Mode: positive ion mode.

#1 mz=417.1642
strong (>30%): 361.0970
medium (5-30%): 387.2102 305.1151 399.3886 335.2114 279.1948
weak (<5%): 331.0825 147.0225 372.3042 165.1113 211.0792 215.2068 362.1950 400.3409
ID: Ion formula C19H31O6P2+; adduct and structure open. A better scan would help confirm this. RT = 38.8 min

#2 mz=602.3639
strong (>30%): 602.3632 [C34H49N3NaO5+ (precursor)]
medium (5-30%): 166.0243 [C4H5N3NaO3+] 384.1936 [C19H27N3NaO4+] 219.1767 [C15H23O+]
weak (<5%): 241.1591 [C15H22NaO+]
ID: Tentatively Cn1c(=O)n(Cc2cc(C(C)(C)C)c(O)c(C(C)(C)C)c2)c(=O)n(Cc2cc(C(C)(C)C)c(O)c(C(C)(C)C)c2)c1=O or a related isomer (C34H49N3O5, [M+Na]+). Estimated probability 0.52. RT = 36.7 min.
Ranked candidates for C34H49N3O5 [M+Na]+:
  Cn1c(=O)n(Cc2cc(C(C)(C)C)c(O)c(C(C)(C)C)c2)c(=O)n(Cc2cc(C(C)(C)C)c(O)c(C(C)(C)C)c2)c1=O: 46%
  not listed: 54%

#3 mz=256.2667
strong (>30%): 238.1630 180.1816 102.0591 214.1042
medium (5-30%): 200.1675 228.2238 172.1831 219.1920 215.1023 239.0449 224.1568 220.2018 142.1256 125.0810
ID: Tentative composition C16H34NO+. A better scan would help confirm this. Some main peaks are unassigned, so the spectrum may be mixed. RT = 37.7 min

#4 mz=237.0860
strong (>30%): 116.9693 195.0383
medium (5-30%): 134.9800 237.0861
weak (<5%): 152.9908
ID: Reads as calcium adduct ion (CaC8H21O3S+). Estimated probability 0.93. RT = 39.8 min

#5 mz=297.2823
strong (>30%): 243.2346 [C15H31O2+ (C4H6 lost)] 297.2814 [C19H37O2+ (precursor)]
medium (5-30%): 225.2238 [C15H29O+ (C4H8O lost)] 95.0867 [C7H11+] 109.1025 [C8H13+] 123.1182 [C9H15+] 97.1024 [C7H13+] 111.1181 [C8H15+] 103.0765 [C5H11O2+]
weak (<5%): 137.1338 [C10H17+] 125.1341 [C9H17+] 128.1084 142.1242 241.0659
ID: Tentative composition C19H37O2+. Estimated probability 0.81. RT = 40.4 min.
Ranked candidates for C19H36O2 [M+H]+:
  cyclobutyl pentadecanoate, CCCCCCCCCCCCCCC(=O)OC1CCC1: 15%
  not listed: 85%

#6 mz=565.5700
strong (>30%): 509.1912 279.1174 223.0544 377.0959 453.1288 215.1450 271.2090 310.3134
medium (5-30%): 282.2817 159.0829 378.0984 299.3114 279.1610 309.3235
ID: Tentative composition C36H73N2O2+. RT = 40.4 min

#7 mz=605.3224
strong (>30%): 335.1931 [C16H33O3P2+] 549.2936 [C30H47O5P2+ (C3H4O lost)] 279.0952 [C11H21O4P2+] 271.1884
medium (5-30%): 493.2153 297.1337 241.0797 215.1212 223.0329 243.1648 353.3013 437.1608
weak (<5%): 159.0340 213.1585
ID: [M+H]+ of C33H50O6P2, probably Bis (2,4-di-tert-butylphenyl) pentaerythritol diphosphite, CC(C)(C)c1ccc(OP2OCC3(CO2)COP(Oc2ccc(C(C)(C)C)cc2C(C)(C)C)OC3)c(C(C)(C)C)c1. A better scan would help confirm this. Estimated probability 0.73. RT = 41.0 min.
Ranked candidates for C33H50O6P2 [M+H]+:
  Bis (2,4-di-tert-butylphenyl) pentaerythritol diphosphite, CC(C)(C)c1ccc(OP2OCC3(CO2)COP(Oc2ccc(C(C)(C)C)cc2C(C)(C)C)OC3)c(C(C)(C)C)c1: 73%
  not listed: 27%

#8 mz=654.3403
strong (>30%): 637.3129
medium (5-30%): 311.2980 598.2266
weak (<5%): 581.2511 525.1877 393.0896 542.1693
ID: Tentative formulas, best first: C30H56NO10S2+ (85% of fragment height). Under C30H56NO10S2+: fragment formulas: 637.3129 C30H53O10S2+, 311.2980 C20H39O2+. RT = 40.1 min

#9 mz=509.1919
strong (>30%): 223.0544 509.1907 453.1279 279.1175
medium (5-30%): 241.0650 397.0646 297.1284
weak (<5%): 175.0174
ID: Reads as metal adduct ion. Estimated probability 0.66. RT = 39.0 min

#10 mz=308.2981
strong (>30%): 291.2721 [C20H35O+ (NH3 lost)] 273.2612 [C20H33+ (H2O + NH3 lost)] 308.2984 [C20H38NO+ (precursor)] 95.0868 [C7H11+] 109.1026 [C8H13+] 123.1183 [C9H15+] 97.1025 [C7H13+]
medium (5-30%): 121.1027 [C9H13+] 114.0928 [C6H12NO+] 135.1185 [C10H15+] 128.1085 [C7H14NO+] 111.1183 [C8H15+] 137.1342 [C10H17+] 147.1187 [C11H15+]
ID: Probably FA 20:2 amide, C20H37NO, as [M+H]+. Estimated probability 0.88. RT = 35.1 min

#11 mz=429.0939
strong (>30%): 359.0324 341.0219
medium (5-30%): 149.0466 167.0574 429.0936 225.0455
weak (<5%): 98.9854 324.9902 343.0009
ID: Reads as siloxane background ion. Estimated probability 0.95. RT = 38.3 min

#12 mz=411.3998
strong (>30%): 313.3249 [C19H41N2O+ (C6H10O lost)] 142.1606 [C9H20N+] 282.2460 [C17H32NO2+] 184.1716 [C11H22NO+]
medium (5-30%): 172.1716 [C10H22NO+]
ID: C25H51N2O2+; most likely C25H50N2O2 as [M+H]+. No structure assigned. Estimated probability 0.72. RT = 36.9 min

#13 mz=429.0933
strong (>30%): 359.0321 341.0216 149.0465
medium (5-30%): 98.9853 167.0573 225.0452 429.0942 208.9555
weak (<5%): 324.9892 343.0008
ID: Reads as siloxane background ion. Estimated probability 0.95. RT = 41.1 min

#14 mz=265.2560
strong (>30%): 265.2557 [C18H33O+ (precursor)]
medium (5-30%): 247.2448 [C18H31+ (H2O lost)] 97.1023 [C7H13+] 95.0867 [C7H11+] 109.1024 [C8H13+] 135.1183 [C10H15+] 111.1182 [C8H15+] 121.1026 [C9H13+] 111.0817 [C7H11O+] 149.1340 [C11H17+] 97.0660 [C6H9O+] 123.1182 [C9H15+]
weak (<5%): 163.1500 [C12H19+] 125.0975 [C8H13O+]
ID: Ion formula C18H33O+; adduct and structure open. Estimated probability 1.00. RT = 38.8 min

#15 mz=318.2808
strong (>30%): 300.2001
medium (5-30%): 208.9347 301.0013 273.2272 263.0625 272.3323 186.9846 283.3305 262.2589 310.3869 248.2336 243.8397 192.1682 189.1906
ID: Tentative composition C21H36NO+. A better scan would help confirm this. Some main peaks are unassigned, so the spectrum may be mixed. RT = 37.6 min

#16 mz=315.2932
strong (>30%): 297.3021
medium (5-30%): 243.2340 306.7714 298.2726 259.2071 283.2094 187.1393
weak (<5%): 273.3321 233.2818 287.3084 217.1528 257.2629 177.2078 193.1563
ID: Tentative composition C19H39O3+. A better scan would help confirm this. Some main peaks are unassigned, so the spectrum may be mixed. RT = 40.0 min

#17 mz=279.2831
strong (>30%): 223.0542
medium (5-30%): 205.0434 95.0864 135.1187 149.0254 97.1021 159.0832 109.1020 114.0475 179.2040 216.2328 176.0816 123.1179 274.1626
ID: Small ions: 135.1187 C10H15+. RT = 36.1 min

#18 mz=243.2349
strong (>30%): 243.2344 [C15H31O2+ (precursor)] 103.0767 [C5H11O2+]
medium (5-30%): 117.0925 [C6H13O2+] 95.0868 [C7H11+] 131.1083 [C7H15O2+] 97.1025 [C7H13+] 159.1400 [C9H19O2+ (C6H12 lost)] 173.1556 [C10H21O2+ (C5H10 lost)] 109.1025 [C8H13+] 145.1240 [C8H17O2+ (C7H14 lost)] 135.1184 125.0976 [C8H13O+] 187.1718 [C11H23O2+ (C4H8 lost)] 101.0611 [C5H9O2+]
ID: C15H31O2+; most likely C15H30O2 as [M+H]+. No structure assigned. Class: Fatty Acyls. Estimated probability 0.99. RT = 40.0 min.
Ranked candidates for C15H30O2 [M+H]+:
  Methyl tetradecanoate, CCCCCCCCCCCCCC(=O)OC: 30%
  not listed: 70%

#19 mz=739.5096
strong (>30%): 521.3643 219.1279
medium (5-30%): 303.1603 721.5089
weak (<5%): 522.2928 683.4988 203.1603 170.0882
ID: Tentative formulas, best first: C40H72N2O8P+ (88% of fragment height). RT = 36.5 min

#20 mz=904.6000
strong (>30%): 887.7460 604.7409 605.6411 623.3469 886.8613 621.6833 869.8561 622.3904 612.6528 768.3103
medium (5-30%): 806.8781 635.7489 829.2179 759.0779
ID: Tentative composition C47H87NO13P+. Some main peaks are unassigned, so the spectrum may be mixed. RT = 37.2 min

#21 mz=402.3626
strong (>30%): 269.2355 174.1153 [C8H16NO3+]
medium (5-30%): 384.3529 [C23H46NO3+ (H2O lost)] 386.4658 156.1287
weak (<5%): 385.2425 283.2903 270.1603
ID: C23H48NO4+; most likely C23H47NO4 as [M+H]+. No structure assigned. A better scan would help confirm this. Estimated probability 0.88. RT = 39.2 min

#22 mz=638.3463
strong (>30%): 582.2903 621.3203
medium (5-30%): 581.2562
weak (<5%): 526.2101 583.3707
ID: Tentative composition C33H54NO7P2+. Another ion of the same compound would help confirm this. RT = 38.2 min

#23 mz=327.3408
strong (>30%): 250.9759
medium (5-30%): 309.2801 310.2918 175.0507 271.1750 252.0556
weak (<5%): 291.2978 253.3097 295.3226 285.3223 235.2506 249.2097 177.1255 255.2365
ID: Tentative composition C20H43N2O+. A better scan would help confirm this. Some main peaks are unassigned, so the spectrum may be mixed. RT = 37.4 min

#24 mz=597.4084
strong (>30%): 219.1517 [C13H19N2O+]
medium (5-30%): 367.3231 580.3661 579.6653
weak (<5%): 524.2793 339.2567 [C20H35O4+]
ID: Tentatively Cn1c(=O)n(Cc2cc(C(C)(C)C)c(O)c(C(C)(C)C)c2)c(=O)n(Cc2cc(C(C)(C)C)c(O)c(C(C)(C)C)c2)c1=O (C34H49N3O5, [M+NH4]+). Another ion of the same compound would help confirm this. Estimated probability 0.64. RT = 35.6 min

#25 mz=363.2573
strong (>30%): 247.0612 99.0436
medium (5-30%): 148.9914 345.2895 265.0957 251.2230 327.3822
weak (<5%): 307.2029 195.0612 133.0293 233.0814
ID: Ion formula C22H35O4+; adduct and structure open. A better scan would help confirm this. Some main peaks are unassigned, so the spectrum may be mixed. RT = 37.3 min

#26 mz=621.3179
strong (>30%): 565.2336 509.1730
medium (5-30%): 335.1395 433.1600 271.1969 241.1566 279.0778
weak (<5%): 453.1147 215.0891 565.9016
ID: Ion formula C33H51O7P2+; adduct and structure open. A better scan would help confirm this. Some main peaks are unassigned, so the spectrum may be mixed. RT = 37.3 min

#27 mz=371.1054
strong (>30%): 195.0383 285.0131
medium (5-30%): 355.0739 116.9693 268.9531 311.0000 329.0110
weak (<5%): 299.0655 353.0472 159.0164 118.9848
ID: Reads as siloxane background ion. Estimated probability 0.95. RT = 35.1 min

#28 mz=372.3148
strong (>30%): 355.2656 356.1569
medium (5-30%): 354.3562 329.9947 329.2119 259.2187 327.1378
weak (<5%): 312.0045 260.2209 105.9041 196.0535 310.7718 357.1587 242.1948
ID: Tentative composition C21H42NO4+. A better scan would help confirm this. Some main peaks are unassigned, so the spectrum may be mixed. RT = 39.1 min

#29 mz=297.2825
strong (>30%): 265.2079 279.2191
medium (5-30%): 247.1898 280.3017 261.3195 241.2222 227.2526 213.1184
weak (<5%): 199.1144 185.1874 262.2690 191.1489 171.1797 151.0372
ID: Ion formula C19H37O2+; adduct and structure open. A better scan would help confirm this. Some main peaks are unassigned, so the spectrum may be mixed. RT = 36.8 min

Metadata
Organism or sample type: Mus musculus
MS platform: LTQ Orbitrap Velos
Preparation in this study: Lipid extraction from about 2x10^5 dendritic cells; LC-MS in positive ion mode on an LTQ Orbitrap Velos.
Material: dendritic cells
Time: 24 h
Method: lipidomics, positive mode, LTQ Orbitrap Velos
Treatment: mock inoculum
Study: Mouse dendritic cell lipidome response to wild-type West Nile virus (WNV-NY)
Tags: omics, proteomics, West Nile virus
